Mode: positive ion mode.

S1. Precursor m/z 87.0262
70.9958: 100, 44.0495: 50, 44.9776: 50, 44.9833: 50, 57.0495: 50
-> Tentative composition C4H7S+. May be an in-source fragment. Some main peaks are unassigned, so the spectrum may be mixed. The spectrum may be mixed. Observed at 274 s.

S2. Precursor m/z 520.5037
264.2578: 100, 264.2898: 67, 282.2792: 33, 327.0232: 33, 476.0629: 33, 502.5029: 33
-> Composition C34H66NO2+; not identified further. This scan alone may not settle the call. Some main peaks are unassigned, so the spectrum may be mixed. Observed at 276 s.

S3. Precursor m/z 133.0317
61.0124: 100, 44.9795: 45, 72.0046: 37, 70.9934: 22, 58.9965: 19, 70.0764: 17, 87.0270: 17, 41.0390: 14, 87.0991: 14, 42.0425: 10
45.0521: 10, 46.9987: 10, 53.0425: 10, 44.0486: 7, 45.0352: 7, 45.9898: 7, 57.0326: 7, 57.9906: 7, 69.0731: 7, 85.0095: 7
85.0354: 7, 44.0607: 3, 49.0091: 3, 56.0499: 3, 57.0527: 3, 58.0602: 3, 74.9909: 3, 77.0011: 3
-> Composition C5H9O2S+; not identified further. This scan alone may not settle the call. Some main peaks are unassigned, so the spectrum may be mixed. Observed at 276 s.

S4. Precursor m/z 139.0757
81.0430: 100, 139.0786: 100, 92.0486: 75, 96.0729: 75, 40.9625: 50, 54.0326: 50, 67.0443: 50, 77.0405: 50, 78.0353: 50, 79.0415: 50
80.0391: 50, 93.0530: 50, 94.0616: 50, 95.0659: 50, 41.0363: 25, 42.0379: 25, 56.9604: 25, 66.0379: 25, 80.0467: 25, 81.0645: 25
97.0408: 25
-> Fragments with one fitting formula: 97.0408 C4H5N2O+. The spectrum may be mixed. Observed at 274 s.

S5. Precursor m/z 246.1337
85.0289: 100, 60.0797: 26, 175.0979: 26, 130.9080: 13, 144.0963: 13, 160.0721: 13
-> Fragments with one fitting formula: 85.0289 C4H5O2+, 60.0797 C3H10N+. The spectrum may be mixed. Observed at 275 s.

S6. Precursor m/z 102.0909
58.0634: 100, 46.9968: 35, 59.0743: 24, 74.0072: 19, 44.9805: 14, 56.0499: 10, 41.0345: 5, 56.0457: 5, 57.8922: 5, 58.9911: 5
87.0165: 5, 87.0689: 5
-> Composition C5H12NO+; not identified further. Another ion of the same compound would help confirm this. Some main peaks are unassigned, so the spectrum may be mixed. Observed at 274 s.

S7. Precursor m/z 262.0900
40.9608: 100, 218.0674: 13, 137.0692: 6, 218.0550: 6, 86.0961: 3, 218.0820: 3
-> Tentative composition C9H13N5NaO3+. Another ion of the same compound would help confirm this. Some main peaks are unassigned, so the spectrum may be mixed. The spectrum may be mixed. Observed at 273 s.

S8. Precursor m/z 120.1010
102.0883: 100, 58.0644: 94 = C3H8N+ loss of C2H6O2, 59.0732: 58, 60.0797: 10 = C3H10N+ loss of C2H4O2, 43.0176: 8 = C2H3O+ loss of C3H11NO, 77.0405: 8, 103.0503: 8, 44.0495: 6 = C2H6N+ loss of C3H8O2, 91.0537: 6, 92.0177: 6
120.0971: 6, 45.0578: 4, 46.9929: 4, 56.0520: 4, 42.0361: 2, 44.9795: 2, 46.0279: 2, 51.0204: 2, 65.0074: 2, 74.0048: 2
74.0907: 2, 102.0443: 2
-> Composition C5H14NO2+; not identified further. Observed at 273 s.
Candidates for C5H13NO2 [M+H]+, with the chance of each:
  1-hydroxy-2-(trimethylazaniumyl)ethanolate, C[N+](C)(C)CC([O-])O: 0.18
  something else: 0.82

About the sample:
Sample origin: Homo sapiens
Acquired on: ABI Sciex 6600 TripleTOF
Material: Cultured cells
Genotype: circLARP2 knockout
Strain: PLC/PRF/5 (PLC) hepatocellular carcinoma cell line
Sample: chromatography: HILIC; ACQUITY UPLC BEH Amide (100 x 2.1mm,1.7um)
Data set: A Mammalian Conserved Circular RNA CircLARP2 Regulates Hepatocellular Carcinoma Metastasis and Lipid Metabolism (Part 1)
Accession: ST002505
